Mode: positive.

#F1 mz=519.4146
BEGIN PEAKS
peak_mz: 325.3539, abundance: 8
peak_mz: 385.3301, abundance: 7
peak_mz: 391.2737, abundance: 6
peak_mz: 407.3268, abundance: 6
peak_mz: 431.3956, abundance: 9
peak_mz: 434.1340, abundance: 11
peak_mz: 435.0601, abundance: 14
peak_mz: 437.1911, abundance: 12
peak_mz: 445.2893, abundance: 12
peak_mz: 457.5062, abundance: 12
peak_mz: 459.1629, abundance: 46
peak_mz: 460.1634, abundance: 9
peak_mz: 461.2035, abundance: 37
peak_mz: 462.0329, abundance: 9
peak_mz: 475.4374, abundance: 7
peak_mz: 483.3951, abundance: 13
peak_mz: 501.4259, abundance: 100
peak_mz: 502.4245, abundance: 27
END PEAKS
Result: Best ion formula, uncertain: C31H55N2O4+. This scan alone may not settle the call. It comes off at 5023 s.

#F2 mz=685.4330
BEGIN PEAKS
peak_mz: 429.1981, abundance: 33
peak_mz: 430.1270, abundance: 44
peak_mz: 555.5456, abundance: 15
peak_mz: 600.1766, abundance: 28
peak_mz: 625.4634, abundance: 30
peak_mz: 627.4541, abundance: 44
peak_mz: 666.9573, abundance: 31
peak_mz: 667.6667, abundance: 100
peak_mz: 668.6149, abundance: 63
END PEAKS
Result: The ion is C42H63NaO4P+. This ion alone may not settle the call. It comes off at 4841 s.

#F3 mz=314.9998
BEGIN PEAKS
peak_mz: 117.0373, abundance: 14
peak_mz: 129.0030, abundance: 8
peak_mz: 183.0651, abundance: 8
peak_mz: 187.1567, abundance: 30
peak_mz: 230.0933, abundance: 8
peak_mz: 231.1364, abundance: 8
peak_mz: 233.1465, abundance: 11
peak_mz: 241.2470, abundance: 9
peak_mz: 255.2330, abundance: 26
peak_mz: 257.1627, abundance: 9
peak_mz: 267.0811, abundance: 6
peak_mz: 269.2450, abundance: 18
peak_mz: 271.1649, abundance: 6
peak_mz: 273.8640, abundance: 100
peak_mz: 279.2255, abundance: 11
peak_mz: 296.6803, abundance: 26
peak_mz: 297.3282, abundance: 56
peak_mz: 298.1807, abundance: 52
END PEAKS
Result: Reads as inorganic or metal-containing ion. This scan alone may not settle the call. Estimated probability 0.78. It comes off at 4705 s.

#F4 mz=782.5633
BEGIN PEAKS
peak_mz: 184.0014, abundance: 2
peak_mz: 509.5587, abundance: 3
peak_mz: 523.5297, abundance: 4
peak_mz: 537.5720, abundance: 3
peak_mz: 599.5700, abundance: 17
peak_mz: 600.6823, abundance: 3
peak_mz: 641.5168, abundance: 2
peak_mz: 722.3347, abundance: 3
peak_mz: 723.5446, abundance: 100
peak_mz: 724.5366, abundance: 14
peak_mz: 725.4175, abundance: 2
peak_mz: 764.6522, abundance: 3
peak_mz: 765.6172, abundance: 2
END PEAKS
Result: The ion is C42H82NNaO8P+. This scan alone may not settle the call. Much of the strong signal is not assigned to this ion. It comes off at 4850 s.

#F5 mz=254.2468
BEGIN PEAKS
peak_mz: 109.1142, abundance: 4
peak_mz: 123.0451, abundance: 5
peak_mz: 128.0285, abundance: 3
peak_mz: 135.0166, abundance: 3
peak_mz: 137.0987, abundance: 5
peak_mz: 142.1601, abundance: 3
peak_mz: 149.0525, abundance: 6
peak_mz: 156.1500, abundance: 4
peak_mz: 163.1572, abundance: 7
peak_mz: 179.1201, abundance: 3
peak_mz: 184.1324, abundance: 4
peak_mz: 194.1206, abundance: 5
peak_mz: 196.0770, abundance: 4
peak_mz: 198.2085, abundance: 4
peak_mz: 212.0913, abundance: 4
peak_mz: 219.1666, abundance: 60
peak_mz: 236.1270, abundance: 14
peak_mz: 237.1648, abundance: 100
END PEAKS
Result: The ion is C16H32NO+. This scan alone may not settle the call. Much of the strong signal is not assigned to this ion. It comes off at 4994 s.

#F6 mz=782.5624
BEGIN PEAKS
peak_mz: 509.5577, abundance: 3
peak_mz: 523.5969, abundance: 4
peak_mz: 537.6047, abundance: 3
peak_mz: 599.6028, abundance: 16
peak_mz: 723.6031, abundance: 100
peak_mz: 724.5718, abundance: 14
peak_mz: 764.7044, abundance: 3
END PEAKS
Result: The ion is C42H82NNaO8P+. This scan alone may not settle the call. It comes off at 4660 s.

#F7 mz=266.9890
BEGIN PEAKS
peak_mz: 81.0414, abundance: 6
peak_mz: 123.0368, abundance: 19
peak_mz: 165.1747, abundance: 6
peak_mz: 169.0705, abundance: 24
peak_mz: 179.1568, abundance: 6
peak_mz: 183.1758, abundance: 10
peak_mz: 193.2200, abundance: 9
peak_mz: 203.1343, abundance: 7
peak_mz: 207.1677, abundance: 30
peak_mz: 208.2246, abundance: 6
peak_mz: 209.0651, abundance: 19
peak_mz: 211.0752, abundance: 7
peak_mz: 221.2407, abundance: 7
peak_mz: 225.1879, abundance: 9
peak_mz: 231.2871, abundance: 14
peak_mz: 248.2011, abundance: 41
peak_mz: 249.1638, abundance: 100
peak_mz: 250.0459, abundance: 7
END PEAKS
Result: Reads as inorganic or metal-containing ion. This scan alone may not settle the call. Estimated probability 0.78. It comes off at 4676 s.

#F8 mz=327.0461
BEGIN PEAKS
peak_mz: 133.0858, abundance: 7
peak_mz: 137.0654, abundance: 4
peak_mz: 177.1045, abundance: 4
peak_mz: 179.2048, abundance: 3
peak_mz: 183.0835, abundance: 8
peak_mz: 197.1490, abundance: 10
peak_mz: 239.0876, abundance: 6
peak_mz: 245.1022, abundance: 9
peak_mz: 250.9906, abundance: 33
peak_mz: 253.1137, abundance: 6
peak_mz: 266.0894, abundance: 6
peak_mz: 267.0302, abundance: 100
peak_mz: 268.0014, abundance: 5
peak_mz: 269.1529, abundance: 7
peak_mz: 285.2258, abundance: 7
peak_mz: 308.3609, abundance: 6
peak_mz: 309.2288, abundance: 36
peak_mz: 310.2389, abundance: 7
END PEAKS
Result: Best ion formula, uncertain: C15H12NaO7+. Estimated probability 0.57. It comes off at 4735 s.

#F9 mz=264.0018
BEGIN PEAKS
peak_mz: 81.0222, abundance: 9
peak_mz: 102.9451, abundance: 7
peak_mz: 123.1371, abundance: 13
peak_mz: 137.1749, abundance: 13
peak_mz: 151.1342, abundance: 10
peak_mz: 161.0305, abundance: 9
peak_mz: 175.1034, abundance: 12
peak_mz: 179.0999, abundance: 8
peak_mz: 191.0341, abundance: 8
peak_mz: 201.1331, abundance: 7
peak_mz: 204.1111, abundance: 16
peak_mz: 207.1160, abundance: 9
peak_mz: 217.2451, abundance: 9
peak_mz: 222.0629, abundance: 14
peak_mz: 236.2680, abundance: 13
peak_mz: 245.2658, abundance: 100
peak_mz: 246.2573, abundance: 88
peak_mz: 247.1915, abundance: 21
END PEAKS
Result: Reads as inorganic or metal-containing ion. This scan alone may not settle the call. Estimated probability 0.78. It comes off at 5368 s.

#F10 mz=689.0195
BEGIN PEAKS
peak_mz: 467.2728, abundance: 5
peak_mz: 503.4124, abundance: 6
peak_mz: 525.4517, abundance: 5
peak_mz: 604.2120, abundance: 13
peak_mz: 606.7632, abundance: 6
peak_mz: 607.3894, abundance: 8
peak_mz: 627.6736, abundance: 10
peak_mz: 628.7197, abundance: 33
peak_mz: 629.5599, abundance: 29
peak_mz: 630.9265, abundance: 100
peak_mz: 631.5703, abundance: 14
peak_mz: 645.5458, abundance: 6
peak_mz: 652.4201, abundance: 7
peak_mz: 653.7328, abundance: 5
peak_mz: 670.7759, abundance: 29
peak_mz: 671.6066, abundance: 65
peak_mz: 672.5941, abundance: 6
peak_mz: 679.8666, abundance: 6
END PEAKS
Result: Reads as inorganic or metal-containing ion. Estimated probability 0.65. It comes off at 5308 s.

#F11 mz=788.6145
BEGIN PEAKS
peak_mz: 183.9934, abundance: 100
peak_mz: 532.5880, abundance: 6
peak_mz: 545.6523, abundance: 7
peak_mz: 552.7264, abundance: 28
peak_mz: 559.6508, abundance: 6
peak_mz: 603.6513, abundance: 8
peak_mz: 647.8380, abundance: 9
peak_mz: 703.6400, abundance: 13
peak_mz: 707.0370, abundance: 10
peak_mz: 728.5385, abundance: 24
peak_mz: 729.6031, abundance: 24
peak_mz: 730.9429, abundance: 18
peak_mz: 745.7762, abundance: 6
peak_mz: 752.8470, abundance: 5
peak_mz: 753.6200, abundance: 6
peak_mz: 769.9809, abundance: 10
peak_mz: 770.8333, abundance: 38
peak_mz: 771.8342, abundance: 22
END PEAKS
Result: Best ion formula, uncertain: C44H87NO8P+. It comes off at 5161 s.

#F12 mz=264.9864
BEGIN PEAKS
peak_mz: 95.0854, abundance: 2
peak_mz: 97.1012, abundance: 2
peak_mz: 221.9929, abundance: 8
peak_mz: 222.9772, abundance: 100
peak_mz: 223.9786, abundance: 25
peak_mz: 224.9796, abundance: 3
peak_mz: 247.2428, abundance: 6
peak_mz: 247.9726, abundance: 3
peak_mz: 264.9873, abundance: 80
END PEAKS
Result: Neutral losses: C2H2O to 222.9772. Candidate ion formulas, none certain: C4H11O9P2+ (score 0.10, explains 27%). It comes off at 5185 s.

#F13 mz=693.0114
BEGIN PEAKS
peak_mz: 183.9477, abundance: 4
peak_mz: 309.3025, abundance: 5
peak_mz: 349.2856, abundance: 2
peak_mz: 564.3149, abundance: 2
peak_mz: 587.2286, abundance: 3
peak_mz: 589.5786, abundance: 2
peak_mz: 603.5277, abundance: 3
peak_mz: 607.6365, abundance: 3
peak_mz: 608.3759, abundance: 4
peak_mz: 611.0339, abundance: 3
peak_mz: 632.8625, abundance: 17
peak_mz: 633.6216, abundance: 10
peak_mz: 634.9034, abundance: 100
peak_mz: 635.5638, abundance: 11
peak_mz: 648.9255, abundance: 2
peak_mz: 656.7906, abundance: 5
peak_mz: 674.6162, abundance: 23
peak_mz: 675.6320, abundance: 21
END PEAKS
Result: Reads as inorganic or metal-containing ion. This scan alone may not settle the call. Estimated probability 0.78. It comes off at 4728 s.

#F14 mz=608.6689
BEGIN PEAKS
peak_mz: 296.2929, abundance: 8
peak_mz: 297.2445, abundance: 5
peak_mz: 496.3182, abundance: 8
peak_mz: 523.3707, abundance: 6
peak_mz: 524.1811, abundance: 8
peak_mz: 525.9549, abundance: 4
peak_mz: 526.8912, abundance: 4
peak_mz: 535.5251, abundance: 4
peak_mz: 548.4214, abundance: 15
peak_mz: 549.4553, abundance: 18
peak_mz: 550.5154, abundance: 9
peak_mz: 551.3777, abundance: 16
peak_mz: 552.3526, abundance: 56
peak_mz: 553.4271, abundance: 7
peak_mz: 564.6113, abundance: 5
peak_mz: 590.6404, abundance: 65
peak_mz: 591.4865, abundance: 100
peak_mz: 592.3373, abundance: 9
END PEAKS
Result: Best ion formula, uncertain: C41H86NO+. This scan alone may not settle the call. It comes off at 5309 s.

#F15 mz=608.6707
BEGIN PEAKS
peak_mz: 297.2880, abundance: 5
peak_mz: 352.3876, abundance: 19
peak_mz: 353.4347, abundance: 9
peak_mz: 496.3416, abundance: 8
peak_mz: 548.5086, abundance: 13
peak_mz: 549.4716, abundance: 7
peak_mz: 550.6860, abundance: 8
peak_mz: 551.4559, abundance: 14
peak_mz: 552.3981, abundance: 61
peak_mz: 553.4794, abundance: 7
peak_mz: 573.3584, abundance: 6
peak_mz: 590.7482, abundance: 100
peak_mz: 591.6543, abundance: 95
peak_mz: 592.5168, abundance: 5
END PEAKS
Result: Reads as inorganic or metal-containing ion. Estimated probability 0.80. It comes off at 4889 s.

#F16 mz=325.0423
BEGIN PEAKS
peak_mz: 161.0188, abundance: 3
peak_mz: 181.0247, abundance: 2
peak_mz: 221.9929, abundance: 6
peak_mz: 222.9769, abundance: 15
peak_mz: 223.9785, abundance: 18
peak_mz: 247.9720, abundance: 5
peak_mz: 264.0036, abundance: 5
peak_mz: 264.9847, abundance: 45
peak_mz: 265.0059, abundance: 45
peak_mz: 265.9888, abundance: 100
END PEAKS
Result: Reads as calcium adduct ion (CaC16H15NO2S+). Estimated probability 0.63. It comes off at 5142 s.

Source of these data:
Organism or sample type: Homo sapiens
MS platform: LTQ Orbitrap Velos
Study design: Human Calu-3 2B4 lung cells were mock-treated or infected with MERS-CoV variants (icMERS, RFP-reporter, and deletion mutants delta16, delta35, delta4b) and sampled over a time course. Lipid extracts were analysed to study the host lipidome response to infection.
Treatment: mock infection
Material: Calu-3 2B4 cells
Method: lipidomics, positive mode
Time: 12 hours
Study: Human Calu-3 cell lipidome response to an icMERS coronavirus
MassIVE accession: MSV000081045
